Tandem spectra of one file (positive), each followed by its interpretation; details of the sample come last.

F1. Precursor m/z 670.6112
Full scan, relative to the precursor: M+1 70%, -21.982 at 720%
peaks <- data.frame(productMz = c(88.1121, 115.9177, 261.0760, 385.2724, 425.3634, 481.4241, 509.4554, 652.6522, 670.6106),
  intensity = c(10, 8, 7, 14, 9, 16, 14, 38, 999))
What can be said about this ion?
The ion is C42H81NNaO3+. Another ion of the same compound would help confirm this. Observed at 9.0 min. CE 21.

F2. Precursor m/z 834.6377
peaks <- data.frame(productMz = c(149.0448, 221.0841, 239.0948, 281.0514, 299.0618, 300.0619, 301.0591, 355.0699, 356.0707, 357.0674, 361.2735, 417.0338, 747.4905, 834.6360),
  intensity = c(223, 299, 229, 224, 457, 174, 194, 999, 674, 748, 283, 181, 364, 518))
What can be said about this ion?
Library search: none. Formula: undetermined. The spectrum may be mixed. Observed at 8.8 min. CE 21.

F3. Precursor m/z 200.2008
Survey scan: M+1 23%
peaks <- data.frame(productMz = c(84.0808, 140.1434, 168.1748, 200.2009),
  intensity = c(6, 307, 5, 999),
  ion = c(NA, "C9H18N+ loss of C3H8O", NA, "precursor"))
Annotation?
C12H26NO+; most likely C12H25NO as [M+H]+. No structure assigned. (p = 0.76). Observed at 9.3 min. CE 21.

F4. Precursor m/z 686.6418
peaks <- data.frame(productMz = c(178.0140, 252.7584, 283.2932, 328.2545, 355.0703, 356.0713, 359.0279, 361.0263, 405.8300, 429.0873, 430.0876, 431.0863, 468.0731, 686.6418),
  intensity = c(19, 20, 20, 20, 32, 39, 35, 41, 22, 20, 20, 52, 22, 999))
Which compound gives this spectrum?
The ion is C43H85NNaO3+. Another ion of the same compound would help confirm this. The spectrum may be mixed. Observed at 9.5 min. CE 21.

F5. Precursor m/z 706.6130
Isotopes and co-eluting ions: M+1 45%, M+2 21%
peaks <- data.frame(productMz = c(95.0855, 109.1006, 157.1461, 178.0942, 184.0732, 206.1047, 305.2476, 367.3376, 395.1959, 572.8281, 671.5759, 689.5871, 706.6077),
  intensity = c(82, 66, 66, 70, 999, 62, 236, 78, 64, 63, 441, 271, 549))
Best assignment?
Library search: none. Formula: undetermined. Precursor loses NH3 to 689.5871, H2O + NH3 to 671.5759. Observed at 8.8 min. CE 21.

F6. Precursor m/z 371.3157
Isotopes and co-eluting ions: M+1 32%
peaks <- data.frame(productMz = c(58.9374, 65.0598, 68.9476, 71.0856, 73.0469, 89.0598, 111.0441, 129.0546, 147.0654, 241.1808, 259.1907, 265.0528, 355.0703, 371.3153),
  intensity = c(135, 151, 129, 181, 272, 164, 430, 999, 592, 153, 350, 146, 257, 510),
  ion = c(NA, NA, NA, "C5H11+", NA, NA, "C6H7O2+", "C6H9O3+", "C6H11O4+", NA, "C14H27O4+", NA, NA, "precursor"))
What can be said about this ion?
[M+H]+ of C22H42O4, probably Di(2-ethylhexyl) adipate, CCCCC(CC)COC(=O)CCCCC(=O)OCC(CC)CCCC. (p = 0.87). Observed at 9.0 min. CE 21.
Chance of each structure for C22H42O4 [M+H]+: Di(2-ethylhexyl) adipate, CCCCC(CC)COC(=O)CCCCC(=O)OCC(CC)CCCC, p=87%; Dioctyl adipate, CCCCCCCCOC(=O)CCCCC(=O)OCCCCCCCC, p=3%; other, p=10%

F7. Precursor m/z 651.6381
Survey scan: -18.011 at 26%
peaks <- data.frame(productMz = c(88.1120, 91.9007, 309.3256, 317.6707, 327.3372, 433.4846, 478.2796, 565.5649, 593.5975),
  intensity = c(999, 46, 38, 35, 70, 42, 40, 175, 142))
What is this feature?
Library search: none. Ranked ion formulas (unconfirmed): C41H83N2O3+ 0.37. Observed at 9.0 min. CE 21.

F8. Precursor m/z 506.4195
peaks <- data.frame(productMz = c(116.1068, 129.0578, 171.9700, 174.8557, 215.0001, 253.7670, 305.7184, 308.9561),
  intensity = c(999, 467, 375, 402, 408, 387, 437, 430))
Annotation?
Tentative composition C31H56NO4+. A better scan would help confirm this. Much of the strong signal is not assigned to this ion. The spectrum may be mixed. Observed at 10.8 min. CE 21.

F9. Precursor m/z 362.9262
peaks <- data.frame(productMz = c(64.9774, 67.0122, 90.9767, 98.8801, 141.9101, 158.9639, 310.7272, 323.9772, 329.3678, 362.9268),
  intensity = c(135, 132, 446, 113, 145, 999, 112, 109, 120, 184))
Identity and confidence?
Reads as salt cluster ion (C5HO6F6Na4+). (p = 0.96). Observed at 9.7 min. CE 21.

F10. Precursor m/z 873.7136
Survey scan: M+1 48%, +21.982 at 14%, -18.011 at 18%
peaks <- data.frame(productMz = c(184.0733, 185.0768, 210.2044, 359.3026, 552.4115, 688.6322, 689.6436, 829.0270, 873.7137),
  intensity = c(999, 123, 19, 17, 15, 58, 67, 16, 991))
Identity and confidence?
Probably PC 42:1, C50H98NO8P, as [M+H]+. What was isolated is the M+1 isotope of that ion. (p = 0.82). Observed at 9.5 min. CE 21.

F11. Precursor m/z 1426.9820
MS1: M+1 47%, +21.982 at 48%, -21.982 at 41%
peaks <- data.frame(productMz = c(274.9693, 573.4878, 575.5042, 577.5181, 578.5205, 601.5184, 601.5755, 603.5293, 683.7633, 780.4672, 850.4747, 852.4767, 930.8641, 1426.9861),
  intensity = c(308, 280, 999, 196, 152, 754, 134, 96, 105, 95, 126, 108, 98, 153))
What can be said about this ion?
Tentative composition C77H144NaO17P2+. What was isolated is the M+1 isotope of that ion. Observed at 10.5 min. CE 21.

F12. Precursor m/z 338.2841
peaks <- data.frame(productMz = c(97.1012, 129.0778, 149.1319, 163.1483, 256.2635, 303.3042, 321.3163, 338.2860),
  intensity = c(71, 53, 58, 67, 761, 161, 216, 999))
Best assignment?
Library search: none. Formula: undetermined. The spectrum may be mixed. Observed at 10.0 min. CE 21.

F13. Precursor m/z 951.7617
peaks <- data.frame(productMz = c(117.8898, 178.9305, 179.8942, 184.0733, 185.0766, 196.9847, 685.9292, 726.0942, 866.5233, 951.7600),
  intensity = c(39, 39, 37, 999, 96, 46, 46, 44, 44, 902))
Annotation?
Tentatively the lipid PC 48:4 (C56H104NO8P, [M+H]+). What was isolated is the M+1 isotope of that ion. (p = 0.69). Observed at 10.1 min. CE 21.

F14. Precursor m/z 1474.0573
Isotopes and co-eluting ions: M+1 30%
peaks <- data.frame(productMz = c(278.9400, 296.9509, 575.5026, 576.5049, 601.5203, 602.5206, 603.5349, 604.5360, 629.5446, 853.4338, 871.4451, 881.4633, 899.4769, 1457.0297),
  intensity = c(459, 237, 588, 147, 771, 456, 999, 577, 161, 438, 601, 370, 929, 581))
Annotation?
Tentative composition C81H152NO17P2+. What was isolated is the M+1 isotope of that ion. Observed at 10.7 min. CE 21.

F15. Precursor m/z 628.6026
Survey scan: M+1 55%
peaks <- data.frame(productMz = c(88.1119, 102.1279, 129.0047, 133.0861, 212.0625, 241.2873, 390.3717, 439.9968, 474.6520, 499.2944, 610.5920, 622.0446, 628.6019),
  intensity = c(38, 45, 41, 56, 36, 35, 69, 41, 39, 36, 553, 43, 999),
  ion = c("C5H14N+", "C6H16N+", NA, NA, NA, NA, NA, NA, NA, NA, "C42H76NO+ loss of H2O", NA, "precursor"))
Annotation?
Tentative composition C42H78NO2+. (p = 0.64). Observed at 9.8 min. CE 21.

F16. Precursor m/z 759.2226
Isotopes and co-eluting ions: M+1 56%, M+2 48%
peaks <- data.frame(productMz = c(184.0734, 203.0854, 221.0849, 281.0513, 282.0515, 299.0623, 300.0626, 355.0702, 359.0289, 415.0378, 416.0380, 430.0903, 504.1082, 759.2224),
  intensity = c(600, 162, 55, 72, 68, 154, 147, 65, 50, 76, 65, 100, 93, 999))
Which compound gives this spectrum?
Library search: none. Formula: undetermined. Observed at 10.8 min. CE 21.

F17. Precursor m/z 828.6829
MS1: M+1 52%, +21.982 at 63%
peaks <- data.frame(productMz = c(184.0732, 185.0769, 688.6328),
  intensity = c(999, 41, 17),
  ion = c("C5H15NO4P+", NA, NA))
What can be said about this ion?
C48H95NO7P+; most likely C48H94NO7P as [M+H]+. No structure assigned. A better scan would help confirm this. (p = 0.74). Observed at 9.1 min. CE 21.

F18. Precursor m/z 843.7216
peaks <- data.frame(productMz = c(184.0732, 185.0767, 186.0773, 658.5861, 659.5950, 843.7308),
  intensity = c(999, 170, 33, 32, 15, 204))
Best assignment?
[M+H]+ of SM 44:2;O2, C49H97N2O6P. What was isolated is the M+2 isotope of that ion. (p = 0.91) The spectrum may be mixed. Observed at 8.8 min. CE 21.

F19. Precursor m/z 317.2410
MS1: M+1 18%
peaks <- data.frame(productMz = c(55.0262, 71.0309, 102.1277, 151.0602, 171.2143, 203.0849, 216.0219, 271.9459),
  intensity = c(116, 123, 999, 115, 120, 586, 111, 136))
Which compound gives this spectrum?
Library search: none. Formula: undetermined. Observed at 10.0 min. CE 21.

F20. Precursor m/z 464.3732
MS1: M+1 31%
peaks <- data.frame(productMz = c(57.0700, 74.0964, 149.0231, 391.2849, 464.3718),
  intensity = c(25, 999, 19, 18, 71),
  ion = c(NA, "C4H12N+", NA, NA, "precursor"))
What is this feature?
Tentative composition C28H50NO4+. (p = 0.78). Observed at 10.7 min. CE 21.

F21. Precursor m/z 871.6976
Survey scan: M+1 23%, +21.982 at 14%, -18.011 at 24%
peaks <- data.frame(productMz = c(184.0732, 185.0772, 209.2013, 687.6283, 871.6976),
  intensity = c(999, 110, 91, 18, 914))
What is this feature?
Probably PC 42:2, C50H96NO8P, as [M+H]+. What was isolated is the M+1 isotope of that ion. (p = 0.76). Observed at 9.1 min. CE 21.

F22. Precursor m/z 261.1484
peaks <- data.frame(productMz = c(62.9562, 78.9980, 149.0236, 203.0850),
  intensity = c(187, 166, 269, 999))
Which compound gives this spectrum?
Tentative composition C16H21O3+. A better scan would help confirm this. Observed at 10.2 min. CE 21.

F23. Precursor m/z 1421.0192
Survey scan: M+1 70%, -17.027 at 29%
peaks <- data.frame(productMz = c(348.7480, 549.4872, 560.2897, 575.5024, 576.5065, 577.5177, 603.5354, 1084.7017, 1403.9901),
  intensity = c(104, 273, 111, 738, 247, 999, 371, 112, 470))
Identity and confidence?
Tentative composition C77H148NO17P2+. Much of the strong signal is not assigned to this ion. Observed at 10.5 min. CE 21.

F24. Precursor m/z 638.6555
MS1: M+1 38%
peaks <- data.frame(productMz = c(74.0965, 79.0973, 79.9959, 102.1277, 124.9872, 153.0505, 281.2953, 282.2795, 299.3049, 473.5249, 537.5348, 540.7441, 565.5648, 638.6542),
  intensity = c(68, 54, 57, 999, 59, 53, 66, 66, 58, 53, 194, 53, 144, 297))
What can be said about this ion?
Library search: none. Ranked ion formulas (unconfirmed): C40H84N3O2+ 0.59. Under C40H84N3O2+: main product ions: 537.5348 C34H69N2O2+, 299.3049 C18H39N2O+, 282.2795 C18H36NO+, 281.2953 C18H37N2+, 102.1277 C6H16N+, 74.0965 C4H12N+. Observed at 10.2 min. CE 21.

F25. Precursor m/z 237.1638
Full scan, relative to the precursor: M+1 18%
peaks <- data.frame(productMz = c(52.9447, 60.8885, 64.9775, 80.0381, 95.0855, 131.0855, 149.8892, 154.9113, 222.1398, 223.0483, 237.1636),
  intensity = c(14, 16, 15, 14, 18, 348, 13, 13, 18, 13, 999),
  ion = c(NA, NA, NA, NA, "C7H11+", "C10H11+", NA, NA, NA, NA, "precursor"))
Annotation?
Tentative composition C18H21+. (p = 0.78). Observed at 9.9 min. CE 21.

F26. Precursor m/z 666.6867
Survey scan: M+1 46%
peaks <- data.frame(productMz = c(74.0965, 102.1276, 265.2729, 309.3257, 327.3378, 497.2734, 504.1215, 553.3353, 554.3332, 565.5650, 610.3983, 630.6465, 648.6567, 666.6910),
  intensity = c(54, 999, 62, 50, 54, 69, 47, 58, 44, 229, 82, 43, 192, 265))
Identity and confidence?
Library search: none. Ranked ion formulas (unconfirmed): C42H88N3O2+ 0.35. Observed at 9.5 min. CE 21.

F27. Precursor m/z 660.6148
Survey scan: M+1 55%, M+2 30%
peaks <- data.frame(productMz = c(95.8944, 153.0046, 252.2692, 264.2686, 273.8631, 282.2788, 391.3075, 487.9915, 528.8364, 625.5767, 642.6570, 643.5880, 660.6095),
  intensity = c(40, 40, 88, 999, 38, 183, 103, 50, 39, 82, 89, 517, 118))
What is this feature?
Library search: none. Ranked ion formulas (unconfirmed): C39H82NO6+ 0.39. Precursor loses NH3 to 643.5880. Observed at 9.8 min. CE 21.

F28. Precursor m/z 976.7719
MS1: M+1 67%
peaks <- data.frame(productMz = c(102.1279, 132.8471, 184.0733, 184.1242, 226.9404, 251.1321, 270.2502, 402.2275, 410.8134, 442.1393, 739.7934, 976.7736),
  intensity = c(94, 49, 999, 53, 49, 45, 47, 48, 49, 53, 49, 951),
  ion = c("C6H16N+", NA, "C5H15NO4P+", NA, NA, NA, NA, "C23H32NO5+", NA, NA, NA, "precursor"))
Identity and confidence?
Tentative composition C58H107NO8P+. (p = 0.57). Observed at 10.2 min. CE 21.

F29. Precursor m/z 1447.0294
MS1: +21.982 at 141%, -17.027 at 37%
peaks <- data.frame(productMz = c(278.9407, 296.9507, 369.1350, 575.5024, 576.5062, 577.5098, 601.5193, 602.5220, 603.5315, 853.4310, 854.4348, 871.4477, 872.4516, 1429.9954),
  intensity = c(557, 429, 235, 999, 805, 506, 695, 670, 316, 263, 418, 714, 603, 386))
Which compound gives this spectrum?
The ion is C79H148NO17P2+. What was isolated is the M+2 isotope of that ion. Observed at 10.3 min. CE 21.

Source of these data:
Organism or sample type: Homo sapiens; human cytomegalovirus
Mass spectrometer: Thermo Orbitrap Exploris 240
Study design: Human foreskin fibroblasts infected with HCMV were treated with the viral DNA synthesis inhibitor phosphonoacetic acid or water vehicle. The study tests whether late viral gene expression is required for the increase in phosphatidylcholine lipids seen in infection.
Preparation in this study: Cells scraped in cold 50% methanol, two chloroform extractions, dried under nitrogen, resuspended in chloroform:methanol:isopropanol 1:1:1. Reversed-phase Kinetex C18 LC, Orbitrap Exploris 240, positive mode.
Method: positive mode, reversed phase C18
Material: cultured primary fibroblast cells
Time: 72 hours post infection
Treatment: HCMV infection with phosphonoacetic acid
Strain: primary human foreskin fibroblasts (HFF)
Dose: 100 ug/mL
Title: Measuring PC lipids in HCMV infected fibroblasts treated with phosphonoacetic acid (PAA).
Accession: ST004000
